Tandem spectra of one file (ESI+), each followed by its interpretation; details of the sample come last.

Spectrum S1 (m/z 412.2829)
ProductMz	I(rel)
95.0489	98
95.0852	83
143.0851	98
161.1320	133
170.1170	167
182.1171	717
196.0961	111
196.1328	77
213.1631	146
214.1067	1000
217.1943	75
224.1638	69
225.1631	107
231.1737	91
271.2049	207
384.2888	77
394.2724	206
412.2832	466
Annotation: The ion is C26H38NO3+. Class: Prenol lipids. Confidence 0.99. Observed at 7.2 min.
Fragment ions: m/z 95.0489 C6H7O+; m/z 95.0852 C7H11+; m/z 143.0851 C11H11+; m/z 161.1320 C12H17+; m/z 170.1170 C9H16NO2+; m/z 182.1171 C10H16NO2+; m/z 196.0961 C10H14NO3+; m/z 196.1328 C11H18NO2+; m/z 213.1631 C16H21+; m/z 217.1943 C16H25+; m/z 224.1638 C13H22NO2+; m/z 225.1631 C17H21+; m/z 231.1737 C16H23O+; m/z 271.2049 C19H27O+; m/z 384.2888 C25H38NO2+ loss of CO; m/z 394.2724 C26H36NO2+ loss of H2O; m/z 412.2832 C26H38NO3+ precursor

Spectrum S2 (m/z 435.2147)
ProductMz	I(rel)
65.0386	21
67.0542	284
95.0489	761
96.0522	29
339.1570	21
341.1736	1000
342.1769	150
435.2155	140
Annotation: Ranked ion formulas (unconfirmed): C27H31O5+, score 0.77; C19H35N2O7S+, score 0.21. If C27H31O5+: fragment formulas: 341.1736 C21H25O4+, 95.0489 C6H7O+, 67.0542 C5H7+. Observed at 7.3 min.

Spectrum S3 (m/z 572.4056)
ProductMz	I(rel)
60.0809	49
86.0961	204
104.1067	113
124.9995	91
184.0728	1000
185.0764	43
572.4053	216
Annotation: Tentatively the lipid LPC 23:2 or its isomer PC O-23:2 (C31H60NO7P, [M+H-H2O]+). Confidence 0.60. Observed at 7.2 min.
Fragment ions: m/z 60.0809 C3H10N+; m/z 86.0961 C5H12N+; m/z 104.1067 C5H14NO+; m/z 124.9995 C2H6O4P+; m/z 184.0728 C5H15NO4P+; m/z 572.4053 C31H59NO6P+ precursor

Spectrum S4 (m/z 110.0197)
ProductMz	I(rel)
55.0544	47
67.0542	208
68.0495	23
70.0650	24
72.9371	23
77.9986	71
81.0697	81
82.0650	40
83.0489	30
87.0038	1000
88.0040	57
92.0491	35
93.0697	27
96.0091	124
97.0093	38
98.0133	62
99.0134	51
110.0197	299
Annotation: Reads as magnesium adduct ion (MgC2H4N3O+). A better scan would help confirm this. Confidence 0.89. Observed at 7.2 min.

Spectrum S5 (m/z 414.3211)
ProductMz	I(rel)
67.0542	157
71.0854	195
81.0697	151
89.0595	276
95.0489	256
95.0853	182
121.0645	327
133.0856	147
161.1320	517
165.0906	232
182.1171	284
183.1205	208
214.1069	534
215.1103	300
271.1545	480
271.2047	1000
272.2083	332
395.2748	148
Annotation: The ion is C23H44NO5+. A better scan would help confirm this. Confidence 0.91. Observed at 7.2 min.
Fragment ions: m/z 67.0542 C5H7+; m/z 71.0854 C5H11+; m/z 81.0697 C6H9+; m/z 95.0489 C6H7O+; m/z 95.0853 C7H11+; m/z 121.0645 C8H9O+; m/z 161.1320 C12H17+; m/z 165.0906 C10H13O2+; m/z 182.1171 C10H16NO2+; m/z 214.1069 C10H16NO4+

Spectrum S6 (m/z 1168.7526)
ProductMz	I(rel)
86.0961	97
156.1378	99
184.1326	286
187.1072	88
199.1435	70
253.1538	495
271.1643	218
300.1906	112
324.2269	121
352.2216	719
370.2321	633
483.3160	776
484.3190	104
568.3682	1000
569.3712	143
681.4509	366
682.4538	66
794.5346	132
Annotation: Low-mass fragments fit 156.1378 C9H18NO+, 86.0961 C5H12N+. Observed at 7.2 min.

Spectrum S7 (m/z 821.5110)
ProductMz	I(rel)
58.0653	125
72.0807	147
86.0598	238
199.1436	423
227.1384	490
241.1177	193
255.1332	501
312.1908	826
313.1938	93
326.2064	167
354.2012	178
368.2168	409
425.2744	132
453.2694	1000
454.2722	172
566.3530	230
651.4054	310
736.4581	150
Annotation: Low-mass fragments fit 86.0598 C4H8NO+, 72.0807 C4H10N+, 58.0653 C3H8N+. Observed at 7.2 min.

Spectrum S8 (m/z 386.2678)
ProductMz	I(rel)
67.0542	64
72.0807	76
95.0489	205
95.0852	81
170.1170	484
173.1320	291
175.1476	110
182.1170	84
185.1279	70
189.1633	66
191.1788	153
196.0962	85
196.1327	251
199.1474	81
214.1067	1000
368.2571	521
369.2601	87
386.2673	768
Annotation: C24H36NO3+; most likely C24H35NO3 as [M+H]+. No structure assigned. Confidence 0.90. Observed at 7.2 min.
Fragment ions: m/z 67.0542 C5H7+; m/z 72.0807 C4H10N+; m/z 95.0489 C6H7O+; m/z 95.0852 C7H11+; m/z 170.1170 C9H16NO2+; m/z 173.1320 C13H17+; m/z 175.1476 C13H19+; m/z 182.1170 C10H16NO2+; m/z 189.1633 C14H21+; m/z 191.1788 C14H23+; m/z 196.0962 C10H14NO3+; m/z 196.1327 C11H18NO2+; m/z 199.1474 C15H19+; m/z 368.2571 C24H34NO2+ loss of H2O; m/z 386.2673 C24H36NO3+ precursor

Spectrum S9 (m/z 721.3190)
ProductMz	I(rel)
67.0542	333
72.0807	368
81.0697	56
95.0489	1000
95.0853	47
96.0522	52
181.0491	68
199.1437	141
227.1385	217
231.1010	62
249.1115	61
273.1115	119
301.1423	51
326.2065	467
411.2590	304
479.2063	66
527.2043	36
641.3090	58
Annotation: Best ion formula, uncertain: C40H49O12+. Observed at 7.3 min.

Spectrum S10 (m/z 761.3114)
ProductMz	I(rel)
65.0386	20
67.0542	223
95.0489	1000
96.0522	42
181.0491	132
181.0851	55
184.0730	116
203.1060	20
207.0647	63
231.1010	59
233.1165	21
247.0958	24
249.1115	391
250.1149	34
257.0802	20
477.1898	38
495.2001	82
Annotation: Low-mass fragments fit 95.0489 C6H7O+, 67.0542 C5H7+. Observed at 7.2 min.

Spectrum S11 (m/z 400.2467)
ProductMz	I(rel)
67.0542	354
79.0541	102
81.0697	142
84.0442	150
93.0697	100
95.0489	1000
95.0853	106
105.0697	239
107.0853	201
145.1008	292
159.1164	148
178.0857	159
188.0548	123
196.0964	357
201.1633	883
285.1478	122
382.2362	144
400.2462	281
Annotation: Likely Altersetin, CC=CC=CC1C=CC2CC(C)CCC2C1(C)C(O)=C1C(=O)NC(C(C)O)C1=O (C24H33NO4, [M+H]+). Class: Pyrrolines. Confidence 0.78. Observed at 7.2 min.
Fragment ions: m/z 67.0542 C5H7+; m/z 79.0541 C6H7+; m/z 81.0697 C6H9+; m/z 84.0442 C4H6NO+; m/z 93.0697 C7H9+; m/z 95.0489 C6H7O+; m/z 95.0853 C7H11+; m/z 105.0697 C8H9+; m/z 107.0853 C8H11+; m/z 145.1008 C11H13+; m/z 159.1164 C12H15+; m/z 178.0857 C10H12NO2+; m/z 196.0964 C10H14NO3+; m/z 201.1633 C15H21+; m/z 285.1478 C18H21O3+; m/z 382.2362 C24H32NO3+ loss of H2O; m/z 400.2462 C24H34NO4+ precursor
Possible structures for C24H33NO4 [M+H]+ (probability): Altersetin, CC=CC=CC1C=CC2CC(C)CCC2C1(C)C(O)=C1C(=O)NC(C(C)O)C1=O, p=78%; CC=CC=CC1C=CC2CC(C)CCC2C1(C)C(O)=C1C(=O)C(CO)N(C)C1=O, p=10%; not listed, p=12%

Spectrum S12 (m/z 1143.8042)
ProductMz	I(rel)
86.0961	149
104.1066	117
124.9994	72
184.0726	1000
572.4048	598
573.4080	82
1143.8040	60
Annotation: The ion at 572.4048 would be the monomer if this is a proton-bound dimer. Low-mass fragments fit 104.1066 C5H14NO+, 86.0961 C5H12N+. Observed at 7.3 min.

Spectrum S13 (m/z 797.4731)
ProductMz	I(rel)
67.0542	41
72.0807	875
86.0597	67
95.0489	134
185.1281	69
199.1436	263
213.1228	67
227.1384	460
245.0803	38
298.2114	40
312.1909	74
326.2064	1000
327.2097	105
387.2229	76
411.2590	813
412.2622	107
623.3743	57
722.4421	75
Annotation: Low-mass fragments fit 95.0489 C6H7O+, 86.0597 C4H8NO+, 72.0807 C4H10N+. Observed at 7.2 min.

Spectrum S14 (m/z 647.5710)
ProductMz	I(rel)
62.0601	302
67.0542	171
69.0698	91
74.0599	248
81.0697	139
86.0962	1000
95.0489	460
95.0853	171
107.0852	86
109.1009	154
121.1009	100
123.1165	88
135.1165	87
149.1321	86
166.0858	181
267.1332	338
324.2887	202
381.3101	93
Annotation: The ion is C40H75N2O4+. A better scan would help confirm this. Confidence 0.90. Observed at 7.2 min.
Fragment ions: m/z 62.0601 C2H8NO+; m/z 67.0542 C5H7+; m/z 69.0698 C5H9+; m/z 74.0599 C3H8NO+; m/z 81.0697 C6H9+; m/z 86.0962 C5H12N+; m/z 95.0489 C6H7O+; m/z 95.0853 C7H11+; m/z 107.0852 C8H11+; m/z 109.1009 C8H13+; m/z 121.1009 C9H13+; m/z 123.1165 C9H15+; m/z 135.1165 C10H15+; m/z 149.1321 C11H17+; m/z 166.0858 C9H12NO2+; m/z 267.1332 C13H19N2O4+; m/z 324.2887 C20H38NO2+; m/z 381.3101 C22H41N2O3+

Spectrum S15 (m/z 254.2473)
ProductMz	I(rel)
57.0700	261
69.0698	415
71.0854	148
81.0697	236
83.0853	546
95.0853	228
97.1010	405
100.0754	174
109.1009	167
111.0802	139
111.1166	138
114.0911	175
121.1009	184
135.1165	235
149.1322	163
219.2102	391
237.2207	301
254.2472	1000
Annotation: C16H32NO+; most likely C16H31NO as [M+H]+. No structure assigned. Class: Fatty Acyls. Confidence 0.75. Observed at 7.2 min.
Fragment ions: m/z 57.0700 C4H9+; m/z 69.0698 C5H9+; m/z 71.0854 C5H11+; m/z 81.0697 C6H9+; m/z 83.0853 C6H11+; m/z 95.0853 C7H11+; m/z 97.1010 C7H13+; m/z 100.0754 C5H10NO+; m/z 109.1009 C8H13+; m/z 111.0802 C7H11O+; m/z 111.1166 C8H15+; m/z 114.0911 C6H12NO+; m/z 121.1009 C9H13+; m/z 135.1165 C10H15+; m/z 219.2102 C16H27+ loss of H2O + NH3; m/z 237.2207 C16H29O+ loss of NH3; m/z 254.2472 C16H32NO+ precursor

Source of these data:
Study organism: Alternaria
Instrument: Q Exactive
Run details: material: fungal culture extract; extract: ethyl acetate; method: C18 reverse phase, positive ESI, Q Exactive; time: 3 weeks
Title: Chemical and Genetic Fungal Diversity
